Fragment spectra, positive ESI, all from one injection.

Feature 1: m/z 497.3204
{"x": [61.040, 67.055, 69.070, 81.070, 83.086, 90.977, 91.891, 93.070, 95.086, 101.060, 107.086, 109.101, 111.044, 119.086, 121.101, 133.102, 135.117, 151.076, 152.079, 161.132, 165.092, 177.092, 191.107, 192.110, 205.123, 293.248, 433.187, 497.324], "h": [7, 7, 9, 22, 7, 6, 7, 8, 25, 6, 10, 13, 6, 11, 6, 9, 7, 30, 8, 9, 6, 7, 100, 21, 7, 8, 9, 16], "annotation": ["", "C5H7+", "C5H9+", "C6H9+", "C6H11+", "", "", "C7H9+", "C7H11+", "C5H9O2+", "C8H11+", "C8H13+", "C6H7O2+", "C9H11+", "C9H13+", "C10H13+", "C10H15+", "C9H11O2+", "", "C12H17+", "C10H13O2+", "C11H13O2+", "C12H15O2+", "", "C13H17O2+", "C19H33O2+", "", "C24H46N2NaO7+ precursor"]}
-> Tentative composition C24H46N2NaO7+. Another ion of the same compound would help confirm this. Retention time: 4.9 min.

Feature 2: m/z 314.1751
{"x": [69.070, 70.074, 84.081, 86.097, 103.054, 112.076, 113.079, 131.049, 132.053, 135.044, 138.092, 141.070, 142.073, 161.060, 162.063, 169.065, 170.068, 171.071, 187.076, 197.060, 198.064, 199.076, 200.079, 201.091, 227.070, 228.074, 229.076, 314.176], "h": [25, 6, 12, 44, 9, 91, 26, 83, 12, 9, 9, 14, 18, 54, 9, 30, 45, 6, 7, 9, 18, 11, 19, 10, 33, 100, 19, 68], "annotation": ["C5H9+", "", "C5H10N+", "C5H12N+", "C8H7+", "C6H10NO+", "", "C9H7O+", "", "C8H7O2+", "C8H12NO+", "C11H9+", "", "C10H9O2+", "", "C12H9O+", "", "", "C12H11O2+", "C13H9O2+", "", "C13H11O2+", "", "C13H13O2+", "C14H11O3+ (loss of C5H13N)", "", "", "C19H24NO3+ precursor"]}
-> The ion is C19H24NO3+. Likely class: Benzodioxoles. Retention time: 5.0 min.

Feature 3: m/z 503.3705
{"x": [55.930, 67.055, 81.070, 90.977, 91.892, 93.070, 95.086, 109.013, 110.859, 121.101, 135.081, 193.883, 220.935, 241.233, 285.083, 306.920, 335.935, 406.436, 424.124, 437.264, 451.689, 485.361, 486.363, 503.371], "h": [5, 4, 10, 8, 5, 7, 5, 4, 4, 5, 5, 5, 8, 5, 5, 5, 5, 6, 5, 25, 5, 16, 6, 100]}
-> Mass differences fit H2O to 485.361. Low-mass fragments fit 135.081 C9H11O+, 121.101 C9H13+, 95.086 C7H11+, 93.070 C7H9+, 81.070 C6H9+, 67.055 C5H7+. No confident formula. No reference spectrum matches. Retention time: 5.1 min.

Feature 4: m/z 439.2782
{"x": [69.070, 81.070, 89.060, 90.977, 91.054, 91.892, 93.070, 95.086, 97.065, 98.984, 109.101, 121.101, 128.032, 145.101, 149.096, 151.076, 155.011, 158.964, 159.117, 173.021, 191.107, 191.143, 295.765, 332.748, 352.246, 361.720, 378.654, 439.278], "h": [6, 8, 15, 100, 7, 9, 6, 11, 6, 8, 8, 12, 18, 6, 6, 8, 14, 34, 6, 5, 5, 6, 5, 5, 9, 5, 5, 47], "annotation": ["C5H9+", "C6H9+", "", "", "C7H7+", "", "C7H9+", "C7H11+", "C6H9O+", "", "C8H13+", "C9H13+", "C3H7NNaO3+", "C11H13+", "C10H13O+", "C9H11O2+", "", "", "C12H15+", "", "C12H15O2+", "C13H19O+", "", "", "C18H35NNaO4+ (loss of C3H5NO2)", "", "", "C21H40N2NaO6+ precursor"]}
-> C21H40N2NaO6+; most likely C21H40N2O6 as [M+Na]+. No structure assigned. A better scan would help confirm this. Retention time: 5.2 min.

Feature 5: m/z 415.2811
{"x": [69.070, 81.070, 93.070, 95.086, 105.070, 107.086, 109.101, 111.044, 119.086, 120.089, 121.101, 125.096, 133.101, 135.081, 135.117, 139.112, 145.101, 147.117, 159.117, 163.112, 173.133, 181.122, 215.180, 216.183, 253.195, 397.310, 398.313, 415.282], "h": [7, 17, 10, 17, 13, 17, 8, 9, 100, 12, 16, 11, 16, 7, 12, 7, 15, 8, 16, 7, 6, 8, 52, 10, 8, 52, 17, 22], "annotation": ["C5H9+", "C6H9+", "C7H9+", "C7H11+", "C8H9+", "C8H11+", "C8H13+", "C6H7O2+", "C9H11+", "", "C9H13+", "C8H13O+", "C10H13+", "C9H11O+", "C10H15+", "C9H15O+", "C11H13+", "C11H15+", "C12H15+", "C11H15O+", "C13H17+", "C11H17O2+", "C16H23+", "", "", "", "", "C24H40NaO4+ precursor"]}
-> Tentative composition C24H40NaO4+. Retention time: 5.0 min.
Candidates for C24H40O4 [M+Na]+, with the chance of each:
  Deoxycholic acid, CC(CCC(=O)O)C1CCC2C3CCC4CC(O)CCC4(C)C3CC(O)C12C, p=10%
  ChenoDeoxyCholic acid, CC(CCC(=O)O)C1CCC2C3C(O)CC4CC(O)CCC4(C)C3CCC12C, p=10%
  Hyodeoxycholic acid, CC(CCC(=O)O)C1CCC2C3CC(O)C4CC(O)CCC4(C)C3CCC12C, p=5%
  CC(CCC(=O)O)C1CCC2C3CCC4CC(O)CCC4(C)C3C(O)CC12C, p=4%
  Isodeoxycholic acid, CC(CCC(=O)O)C1CCC2C3C(O)CC4CCCCC4(C)C3CC(O)C12C, p=3%
  not listed, p=68%

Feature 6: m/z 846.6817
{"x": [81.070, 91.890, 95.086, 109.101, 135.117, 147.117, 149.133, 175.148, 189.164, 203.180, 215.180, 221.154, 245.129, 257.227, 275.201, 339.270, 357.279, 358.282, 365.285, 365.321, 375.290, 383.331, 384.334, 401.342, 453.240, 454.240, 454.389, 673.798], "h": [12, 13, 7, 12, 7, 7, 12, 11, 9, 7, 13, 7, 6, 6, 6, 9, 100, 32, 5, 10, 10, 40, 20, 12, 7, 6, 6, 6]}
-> Low-mass fragments fit 149.133 C11H17+, 147.117 C11H15+, 135.117 C10H15+, 109.101 C8H13+, 95.086 C7H11+, 81.070 C6H9+. No confident formula. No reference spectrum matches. Retention time: 5.0 min.

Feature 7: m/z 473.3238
{"x": [64.978, 67.055, 69.070, 81.070, 90.977, 91.891, 95.086, 97.101, 107.086, 109.101, 109.896, 121.101, 133.102, 135.117, 139.112, 149.096, 151.076, 165.091, 187.201, 193.888, 263.201, 326.810, 333.811, 337.272, 372.803, 384.296, 433.434, 473.324], "h": [5, 8, 10, 13, 10, 9, 13, 8, 10, 10, 5, 7, 17, 8, 6, 9, 5, 8, 5, 5, 7, 5, 6, 9, 5, 5, 5, 100], "annotation": ["", "C5H7+", "C5H9+", "C6H9+", "", "", "C7H11+", "C7H13+", "C8H11+", "C8H13+", "", "C9H13+", "C10H13+", "C10H15+", "C9H15O+", "C10H13O+", "C9H11O2+", "C10H13O2+", "", "", "C17H27O2+", "", "", "C19H38NaO3+", "", "", "", "C27H46NaO5+ precursor"]}
-> C27H46NaO5+; most likely C27H46O5 as [M+Na]+. No structure assigned. A better scan would help confirm this. Retention time: 5.2 min.

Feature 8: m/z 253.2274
{"x": [57.070, 69.070, 73.040, 81.070, 83.086, 87.044, 91.892, 93.070, 95.049, 95.086, 97.064, 105.070, 109.101, 113.071, 123.117, 141.103, 154.159, 155.118, 161.132, 181.916, 185.134, 185.915, 193.196, 197.165, 210.222, 211.225, 221.154, 253.227], "h": [3, 8, 7, 5, 6, 4, 3, 4, 3, 6, 2, 3, 10, 7, 4, 6, 22, 21, 3, 3, 3, 3, 4, 4, 56, 10, 5, 100], "annotation": ["C4H9+", "C5H9+", "C2H5N2O+", "C6H9+", "C6H11+", "", "", "C7H9+", "C6H7O+", "C7H11+", "C6H9O+", "C8H9+", "C8H13+", "C5H9N2O+", "C9H15+", "C7H13N2O+", "C10H20N+ (loss of C5H9NO)", "C8H15N2O+ (loss of C7H14)", "C12H17+ (loss of C3H12N2O)", "", "", "", "C14H25+ (loss of CH4N2O)", "C11H21N2O+ (loss of C4H8)", "C14H28N+ (loss of HNCO)", "", "", "C15H29N2O+ precursor"]}
-> Tentative composition C15H29N2O+. Retention time: 5.2 min.

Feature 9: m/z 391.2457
{"x": [57.070, 71.086, 90.977, 149.023, 150.027, 167.034, 391.245], "h": [9, 14, 3, 100, 9, 6, 43], "annotation": ["C4H9+", "C5H11+", "", "C8H5O3+", "", "C8H7O4+", "C21H36NaO5+ precursor"]}
-> Tentative composition C21H36NaO5+. The call may need more than this one scan. Retention time: 5.1 min.

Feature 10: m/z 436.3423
{"x": [55.018, 57.070, 69.070, 79.054, 81.070, 85.065, 93.070, 95.086, 99.081, 107.086, 109.101, 113.096, 119.086, 121.065, 121.101, 131.086, 133.101, 135.117, 147.117, 149.133, 159.117, 239.180, 255.211, 349.289, 367.299, 383.295, 384.297, 385.309], "h": [12, 11, 49, 18, 28, 12, 25, 24, 14, 21, 19, 39, 10, 13, 18, 18, 14, 37, 17, 14, 15, 12, 11, 40, 100, 31, 11, 35], "annotation": ["C3H3O+", "C4H9+", "C5H9+", "C6H7+", "C6H9+", "C5H9O+", "C7H9+", "C7H11+", "C6H11O+", "C8H11+", "C8H13+", "C7H13O+", "C9H11+", "C8H9O+", "C9H13+", "C10H11+", "C10H13+", "C10H15+", "C11H15+", "C11H17+", "C12H15+", "C18H23+", "", "", "", "C26H39O2+ (loss of 2 H2O + NH3)", "", ""]}
-> The ion is C26H46NO4+. Retention time: 5.0 min.

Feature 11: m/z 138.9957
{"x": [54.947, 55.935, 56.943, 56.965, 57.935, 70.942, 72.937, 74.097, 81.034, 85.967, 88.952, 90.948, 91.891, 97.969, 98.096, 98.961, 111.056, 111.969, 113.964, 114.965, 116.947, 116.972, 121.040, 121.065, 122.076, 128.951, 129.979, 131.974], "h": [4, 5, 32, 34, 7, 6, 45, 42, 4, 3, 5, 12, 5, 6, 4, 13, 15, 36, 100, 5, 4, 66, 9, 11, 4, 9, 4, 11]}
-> Reads as inorganic or metal-containing ion. Retention time: 5.1 min.

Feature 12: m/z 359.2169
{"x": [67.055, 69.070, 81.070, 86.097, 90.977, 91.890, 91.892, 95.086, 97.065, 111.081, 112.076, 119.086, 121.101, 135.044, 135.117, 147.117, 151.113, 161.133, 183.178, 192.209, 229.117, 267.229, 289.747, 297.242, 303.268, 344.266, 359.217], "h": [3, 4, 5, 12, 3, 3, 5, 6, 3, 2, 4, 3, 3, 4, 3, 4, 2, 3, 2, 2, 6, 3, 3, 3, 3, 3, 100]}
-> Low-mass fragments fit 161.133 C12H17+, 147.117 C11H15+, 135.117 C10H15+, 121.101 C9H13+, 119.086 C9H11+, 112.076 C6H10NO+, 111.081 C7H11O+, 97.065 C6H9O+, 95.086 C7H11+, 86.097 C5H12N+, 81.070 C6H9+, 69.070 C5H9+, 67.055 C5H7+. No confident formula. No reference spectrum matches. Retention time: 4.8 min.

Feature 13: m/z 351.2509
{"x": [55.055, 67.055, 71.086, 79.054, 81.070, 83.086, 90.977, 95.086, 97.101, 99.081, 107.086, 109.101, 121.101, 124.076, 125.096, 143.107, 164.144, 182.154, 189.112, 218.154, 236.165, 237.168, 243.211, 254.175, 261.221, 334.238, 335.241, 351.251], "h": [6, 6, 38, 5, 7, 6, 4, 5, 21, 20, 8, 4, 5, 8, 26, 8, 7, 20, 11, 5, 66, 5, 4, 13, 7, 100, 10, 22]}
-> Low-mass fragments fit 164.144 C11H18N+, 143.107 C8H15O2+, 125.096 C8H13O+, 124.076 C7H10NO+, 107.086 C8H11+, 99.081 C6H11O+, 97.101 C7H13+, 83.086 C6H11+, 81.070 C6H9+, 79.054 C6H7+, 71.086 C5H11+, 67.055 C5H7+, 55.055 C4H7+. No confident formula. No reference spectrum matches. Retention time: 5.0 min.

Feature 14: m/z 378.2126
{"x": [55.055, 57.034, 67.055, 73.065, 81.070, 85.065, 95.086, 97.065, 99.044, 101.060, 109.065, 109.101, 115.075, 121.101, 123.081, 127.076, 133.101, 141.091, 149.096, 151.076, 169.086, 181.086, 183.066, 197.081, 198.085, 231.102, 235.097, 263.127], "h": [14, 12, 10, 7, 17, 21, 12, 13, 18, 8, 8, 7, 8, 9, 9, 8, 11, 9, 10, 11, 8, 7, 8, 100, 17, 13, 13, 7], "annotation": ["C4H7+", "C3H5O+", "C5H7+", "C4H9O+", "C6H9+", "C5H9O+", "C7H11+", "C6H9O+", "C5H7O2+", "C5H9O2+", "C7H9O+", "C8H13+", "C6H11O2+", "C9H13+", "C8H11O+", "C7H11O2+", "C10H13+", "C8H13O2+", "C10H13O+", "C9H11O2+", "C9H13O3+", "C10H13O3+", "C9H11O4+", "C10H13O4+", "", "C14H15O3+", "", "C15H19O4+"]}
-> Tentative composition C17H32NO8+. The call may need more than this one scan. Retention time: 5.0 min.
Candidates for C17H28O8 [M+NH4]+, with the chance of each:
  C(OCC(COCC1CO1)(COCC1CO1)COCC1CO1)C1CO1, p=12%
  not listed, p=88%

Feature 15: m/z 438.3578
{"x": [81.070, 95.086, 99.081, 105.070, 107.086, 109.101, 113.096, 121.102, 133.102, 145.102, 147.117, 149.096, 151.076, 159.117, 161.133, 175.149, 177.092, 191.107, 192.111, 205.123, 213.165, 241.196, 255.212, 273.222, 349.289, 367.300, 368.303, 385.310], "h": [25, 21, 18, 12, 15, 22, 17, 16, 12, 25, 11, 14, 83, 13, 13, 13, 16, 100, 18, 52, 11, 13, 14, 16, 11, 100, 37, 43], "annotation": ["C6H9+", "C7H11+", "C6H11O+", "C8H9+", "C8H11+", "C8H13+", "C7H13O+", "C9H13+", "C10H13+", "C11H13+", "C11H15+", "C10H13O+", "C9H11O2+", "C12H15+", "C12H17+", "C13H19+", "C11H13O2+", "C12H15O2+", "", "C13H17O2+", "C16H21+", "", "", "", "C26H37+ (loss of H11NO4)", "C26H39O+ (loss of H9NO3)", "", "C26H41O2+ (loss of 2 H2O + NH3)"]}
-> Tentative composition C26H48NO4+. Retention time: 5.0 min.

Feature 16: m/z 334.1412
{"x": [57.070, 67.055, 69.070, 71.086, 81.070, 83.086, 89.060, 90.977, 95.086, 97.101, 101.865, 105.034, 108.130, 111.080, 111.117, 121.101, 122.163, 123.081, 135.117, 149.060, 149.096, 150.063, 151.064, 257.770, 334.141], "h": [5, 8, 6, 5, 11, 11, 6, 10, 6, 10, 4, 10, 4, 4, 5, 5, 4, 6, 6, 44, 8, 54, 5, 4, 100], "annotation": ["C4H9+", "C5H7+", "C5H9+", "C5H11+", "C6H9+", "C6H11+", "", "", "C7H11+", "C7H13+", "", "C7H5O+", "", "C7H11O+", "C8H15+", "C9H13+", "", "C8H11O+", "C10H15+", "C9H9O2+", "C10H13O+", "", "", "", "C19H21NNaO3+ precursor"]}
-> The ion is C19H21NNaO3+. Likely class: Benzodioxoles. Another ion of the same compound would help confirm this. Retention time: 5.0 min.

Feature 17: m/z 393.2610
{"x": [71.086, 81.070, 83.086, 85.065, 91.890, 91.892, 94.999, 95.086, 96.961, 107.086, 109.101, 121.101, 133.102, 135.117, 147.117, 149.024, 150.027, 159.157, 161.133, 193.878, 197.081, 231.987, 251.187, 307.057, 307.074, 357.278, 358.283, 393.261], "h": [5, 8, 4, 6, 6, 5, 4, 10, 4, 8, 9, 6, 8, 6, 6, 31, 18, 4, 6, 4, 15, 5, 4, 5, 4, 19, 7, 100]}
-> Low-mass fragments fit 161.133 C12H17+, 147.117 C11H15+, 135.117 C10H15+, 133.102 C10H13+, 121.101 C9H13+, 109.101 C8H13+, 107.086 C8H11+, 95.086 C7H11+, 85.065 C5H9O+, 83.086 C6H11+, 81.070 C6H9+, 71.086 C5H11+. No confident formula. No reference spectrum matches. Retention time: 5.0 min.

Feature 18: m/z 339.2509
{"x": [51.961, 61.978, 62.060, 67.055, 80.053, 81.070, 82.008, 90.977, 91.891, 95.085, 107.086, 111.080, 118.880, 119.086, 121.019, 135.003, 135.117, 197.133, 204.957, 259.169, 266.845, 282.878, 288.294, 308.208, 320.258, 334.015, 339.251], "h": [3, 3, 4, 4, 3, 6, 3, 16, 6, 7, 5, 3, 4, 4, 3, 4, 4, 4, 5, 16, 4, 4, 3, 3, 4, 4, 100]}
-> Tentative composition C18H36NaO4+. A better scan would help confirm this. Retention time: 4.9 min.

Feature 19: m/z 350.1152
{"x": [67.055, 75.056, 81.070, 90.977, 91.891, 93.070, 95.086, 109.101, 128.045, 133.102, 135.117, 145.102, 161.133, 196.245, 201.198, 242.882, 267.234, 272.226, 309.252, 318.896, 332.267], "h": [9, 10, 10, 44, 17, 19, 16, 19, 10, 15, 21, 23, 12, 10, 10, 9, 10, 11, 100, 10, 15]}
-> Low-mass fragments fit 161.133 C12H17+, 145.102 C11H13+, 135.117 C10H15+, 133.102 C10H13+, 109.101 C8H13+, 95.086 C7H11+, 93.070 C7H9+, 81.070 C6H9+, 75.056 C2H7N2O+, 67.055 C5H7+. No confident formula. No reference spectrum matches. Retention time: 5.1 min.

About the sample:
Organism or sample type: Homo sapiens
MS platform: Q Exactive
Study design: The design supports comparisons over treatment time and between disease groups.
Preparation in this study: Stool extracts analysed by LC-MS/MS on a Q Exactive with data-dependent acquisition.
Material: feces
Clinical group: ulcerative colitis
Time: week 14
Data set: Untargeted Metabolomics Samples UCSD
